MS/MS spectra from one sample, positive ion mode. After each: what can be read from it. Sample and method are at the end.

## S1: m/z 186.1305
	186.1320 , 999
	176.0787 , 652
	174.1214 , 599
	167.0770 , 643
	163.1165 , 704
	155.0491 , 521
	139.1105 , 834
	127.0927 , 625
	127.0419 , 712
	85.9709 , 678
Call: Unknown. It comes off at 230 s.

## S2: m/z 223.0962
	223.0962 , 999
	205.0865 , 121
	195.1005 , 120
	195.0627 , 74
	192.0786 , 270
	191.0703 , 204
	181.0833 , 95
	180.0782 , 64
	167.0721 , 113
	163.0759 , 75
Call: Mass differences fit H2O to 205.0865, CO to 195.1005, CH4O to 191.0703, C2H4O2 to 163.0759. Likely formula C12H14O4 ([M+H]+, ion C12H15O4+). It comes off at 230 s.

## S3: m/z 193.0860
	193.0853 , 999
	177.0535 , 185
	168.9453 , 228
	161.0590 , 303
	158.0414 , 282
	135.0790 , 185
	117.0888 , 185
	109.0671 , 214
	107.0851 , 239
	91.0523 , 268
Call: Mass differences fit CH4O to 161.0590, C3H2O3 to 107.0851. Likely formula C11H12O3 ([M+H]+, ion C11H13O3+). It comes off at 230 s.

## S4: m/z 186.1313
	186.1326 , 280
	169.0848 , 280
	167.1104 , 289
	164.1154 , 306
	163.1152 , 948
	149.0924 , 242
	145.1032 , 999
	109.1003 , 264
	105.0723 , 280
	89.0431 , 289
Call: Ion formula probably C10H20NS+. Much of the strong signal is not assigned to this ion. It comes off at 231 s.

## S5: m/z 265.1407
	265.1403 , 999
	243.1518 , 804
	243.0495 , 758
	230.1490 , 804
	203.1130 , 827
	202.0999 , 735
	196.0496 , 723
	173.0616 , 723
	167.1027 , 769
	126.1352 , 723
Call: Ion formula probably C13H22NaO4+. Another ion of the same compound would help confirm this. Much of the strong signal is not assigned to this ion. It comes off at 233 s.

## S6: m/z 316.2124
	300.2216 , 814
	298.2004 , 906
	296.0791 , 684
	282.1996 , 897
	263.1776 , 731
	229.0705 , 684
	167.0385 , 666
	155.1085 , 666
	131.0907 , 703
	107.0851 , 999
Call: Mass differences fit H2O to 298.2004. Ion formula probably C16H30NO5+. Much of the strong signal is not assigned to this ion. It comes off at 234 s.

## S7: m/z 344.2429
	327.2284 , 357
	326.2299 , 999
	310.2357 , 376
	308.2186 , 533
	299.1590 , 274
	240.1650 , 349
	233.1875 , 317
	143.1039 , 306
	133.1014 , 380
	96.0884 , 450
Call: Ion formula probably C18H34NO5+. Much of the strong signal is not assigned to this ion. It comes off at 235 s.

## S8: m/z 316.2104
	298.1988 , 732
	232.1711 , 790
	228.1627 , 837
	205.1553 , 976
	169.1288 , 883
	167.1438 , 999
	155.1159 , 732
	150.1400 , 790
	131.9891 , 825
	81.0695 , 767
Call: Mass differences fit H2O to 298.1988. Ion formula probably C16H30NO5+. A better scan would help confirm this. Much of the strong signal is not assigned to this ion. It comes off at 235 s.

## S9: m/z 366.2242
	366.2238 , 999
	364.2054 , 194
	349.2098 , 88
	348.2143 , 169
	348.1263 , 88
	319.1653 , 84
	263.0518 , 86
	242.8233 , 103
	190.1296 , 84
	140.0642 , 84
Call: Mass differences fit H2O to 348.2143. Ion formula probably C18H33NNaO5+. Another ion of the same compound would help confirm this. It comes off at 236 s.

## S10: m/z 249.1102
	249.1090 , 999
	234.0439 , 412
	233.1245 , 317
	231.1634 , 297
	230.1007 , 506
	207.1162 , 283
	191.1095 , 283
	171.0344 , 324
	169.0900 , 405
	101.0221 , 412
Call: Ion formula C12H18NaO4+; adduct and structure open. Another ion of the same compound would help confirm this. It comes off at 236 s.

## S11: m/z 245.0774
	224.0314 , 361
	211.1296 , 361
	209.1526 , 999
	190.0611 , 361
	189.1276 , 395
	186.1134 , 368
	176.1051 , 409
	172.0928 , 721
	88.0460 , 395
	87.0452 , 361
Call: Ion formula probably C12H14NaO4+. Another ion of the same compound would help confirm this. Much of the strong signal is not assigned to this ion. It comes off at 237 s.

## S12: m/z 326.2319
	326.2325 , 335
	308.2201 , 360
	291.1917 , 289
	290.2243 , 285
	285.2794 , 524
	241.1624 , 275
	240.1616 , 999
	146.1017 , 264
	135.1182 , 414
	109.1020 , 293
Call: Mass differences fit H2O to 308.2201. Ion formula probably C18H32NO4+. It comes off at 237 s.

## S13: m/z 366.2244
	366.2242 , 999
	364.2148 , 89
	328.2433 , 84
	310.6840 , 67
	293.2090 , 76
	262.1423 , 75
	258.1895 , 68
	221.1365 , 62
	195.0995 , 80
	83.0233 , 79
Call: Ion formula probably C18H33NNaO5+. Another ion of the same compound would help confirm this. It comes off at 237 s.

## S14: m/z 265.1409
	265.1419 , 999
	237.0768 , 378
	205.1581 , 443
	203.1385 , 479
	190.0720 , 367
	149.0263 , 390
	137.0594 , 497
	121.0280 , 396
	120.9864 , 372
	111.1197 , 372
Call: Ion formula probably C13H22NaO4+. Another ion of the same compound would help confirm this. Much of the strong signal is not assigned to this ion. It comes off at 238 s.

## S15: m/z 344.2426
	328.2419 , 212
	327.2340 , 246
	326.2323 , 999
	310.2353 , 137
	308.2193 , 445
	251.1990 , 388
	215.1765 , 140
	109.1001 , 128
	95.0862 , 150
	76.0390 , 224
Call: Mass differences fit H2O to 326.2323. Fragments: 326.2323 C18H32NO4+, 251.1990 C16H27O2+, 76.0390 C2H6NO2+. Ion formula probably C18H34NO5+. Confidence 0.88. It comes off at 239 s.

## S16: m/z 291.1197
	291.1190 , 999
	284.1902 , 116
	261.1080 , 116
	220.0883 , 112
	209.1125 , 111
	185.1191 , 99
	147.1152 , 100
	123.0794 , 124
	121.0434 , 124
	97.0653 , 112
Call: Mass differences fit CH2O to 261.1080. Ion formula probably C14H20NaO5+. A better scan would help confirm this. It comes off at 239 s.

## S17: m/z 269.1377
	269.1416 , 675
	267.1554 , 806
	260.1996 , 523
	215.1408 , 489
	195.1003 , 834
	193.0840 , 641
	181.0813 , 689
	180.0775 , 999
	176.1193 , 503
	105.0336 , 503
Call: Unknown. It comes off at 239 s.

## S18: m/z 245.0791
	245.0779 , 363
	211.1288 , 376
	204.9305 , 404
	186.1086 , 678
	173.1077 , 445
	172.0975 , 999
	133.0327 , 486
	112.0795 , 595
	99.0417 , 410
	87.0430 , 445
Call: Ion formula C12H14NaO4+; adduct and structure open. Another ion of the same compound would help confirm this. Much of the strong signal is not assigned to this ion. It comes off at 240 s.

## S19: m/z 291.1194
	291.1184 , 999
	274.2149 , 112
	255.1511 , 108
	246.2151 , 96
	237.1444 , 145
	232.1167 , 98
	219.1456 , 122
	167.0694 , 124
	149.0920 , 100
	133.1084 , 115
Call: Ion formula probably C14H20NaO5+. A better scan would help confirm this. It comes off at 240 s.

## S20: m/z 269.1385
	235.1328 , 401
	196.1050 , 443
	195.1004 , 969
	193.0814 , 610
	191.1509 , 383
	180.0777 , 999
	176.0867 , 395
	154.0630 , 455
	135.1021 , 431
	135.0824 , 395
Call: Fragments with one fitting formula: 135.1021 C6H15O3+. It comes off at 240 s.

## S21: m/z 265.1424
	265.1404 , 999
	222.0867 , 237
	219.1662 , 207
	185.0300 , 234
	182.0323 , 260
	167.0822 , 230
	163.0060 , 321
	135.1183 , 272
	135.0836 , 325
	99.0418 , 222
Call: Ion formula probably C13H22NaO4+. Another ion of the same compound would help confirm this. It comes off at 241 s.

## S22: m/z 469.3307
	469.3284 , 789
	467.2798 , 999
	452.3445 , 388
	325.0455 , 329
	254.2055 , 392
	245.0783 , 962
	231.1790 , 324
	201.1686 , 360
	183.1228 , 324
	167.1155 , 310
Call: Ion formula probably C30H45O4+. A better scan would help confirm this. Much of the strong signal is not assigned to this ion. It comes off at 242 s.

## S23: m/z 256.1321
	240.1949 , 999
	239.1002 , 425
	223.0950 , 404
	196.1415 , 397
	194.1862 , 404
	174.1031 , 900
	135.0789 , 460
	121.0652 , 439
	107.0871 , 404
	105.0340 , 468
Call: Ion formula C16H18NO2+; adduct and structure open. A better scan would help confirm this. Much of the strong signal is not assigned to this ion. It comes off at 242 s.

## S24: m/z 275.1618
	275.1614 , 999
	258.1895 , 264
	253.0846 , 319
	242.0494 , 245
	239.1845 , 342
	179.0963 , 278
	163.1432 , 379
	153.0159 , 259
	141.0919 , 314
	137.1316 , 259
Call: Ion formula probably C15H24NaO3+. Another ion of the same compound would help confirm this. Much of the strong signal is not assigned to this ion. It comes off at 242 s.

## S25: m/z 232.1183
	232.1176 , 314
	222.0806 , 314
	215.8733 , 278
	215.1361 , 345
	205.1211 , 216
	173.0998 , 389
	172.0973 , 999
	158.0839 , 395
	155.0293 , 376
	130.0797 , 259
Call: Mass differences fit C2H4O2 to 172.0973. Ion formula probably C10H18NO5+. Much of the strong signal is not assigned to this ion. It comes off at 242 s.

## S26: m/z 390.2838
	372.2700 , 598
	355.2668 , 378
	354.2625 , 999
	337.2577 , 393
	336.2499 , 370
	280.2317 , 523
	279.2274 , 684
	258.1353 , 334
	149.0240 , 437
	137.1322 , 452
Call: Mass differences fit 2 H2O to 354.2625, 3 H2O to 336.2499. Fragments with one fitting formula: 137.1322 C10H17+. It comes off at 244 s.

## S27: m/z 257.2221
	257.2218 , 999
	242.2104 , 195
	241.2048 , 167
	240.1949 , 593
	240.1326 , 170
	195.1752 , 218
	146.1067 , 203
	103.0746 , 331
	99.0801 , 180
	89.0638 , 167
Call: Mass differences fit NH3 to 240.1949. Tentative formulas, best first: C14H29N2O2+ 0.84. If right, neutral C14H28N2O2, [M+H]+. Under C14H29N2O2+: fragment formulas: 240.1949 C14H26NO2+, 195.1752 C13H23O+, 103.0746 C5H11O2+, 99.0801 C6H11O+. It comes off at 244 s.

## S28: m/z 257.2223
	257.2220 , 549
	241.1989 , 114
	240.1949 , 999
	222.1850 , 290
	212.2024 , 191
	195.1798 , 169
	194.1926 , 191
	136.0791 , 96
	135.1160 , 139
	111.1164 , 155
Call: Mass differences fit NH3 to 240.1949, H2O + NH3 to 222.1850. Ion formula probably C14H29N2O2+. Confidence 0.54. It comes off at 246 s.

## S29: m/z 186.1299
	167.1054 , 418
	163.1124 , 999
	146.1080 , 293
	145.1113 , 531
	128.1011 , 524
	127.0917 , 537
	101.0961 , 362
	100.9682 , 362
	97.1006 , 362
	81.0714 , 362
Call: Fragments with one fitting formula: 97.1006 C7H13+. It comes off at 246 s.

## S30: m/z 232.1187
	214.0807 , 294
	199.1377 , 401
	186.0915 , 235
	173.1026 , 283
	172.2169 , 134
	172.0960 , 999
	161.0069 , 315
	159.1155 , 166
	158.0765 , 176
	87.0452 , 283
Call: Ion formula probably C10H18NO5+. Much of the strong signal is not assigned to this ion. It comes off at 248 s.

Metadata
Species: Homo sapiens
Instrument: maXis
Study design: Untargeted MS/MS of swabs from human skin (hand) and from surfaces in their homes (walls and floors of living room, bedroom, kitchen, bathroom) in Amazon cities. The design allows comparing body skin with house surfaces and surfaces between rooms and cities.
Preparation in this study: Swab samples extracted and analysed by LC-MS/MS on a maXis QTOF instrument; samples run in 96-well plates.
Material: skin of right hand
Title: Amazon skin and environmental samples
Accession: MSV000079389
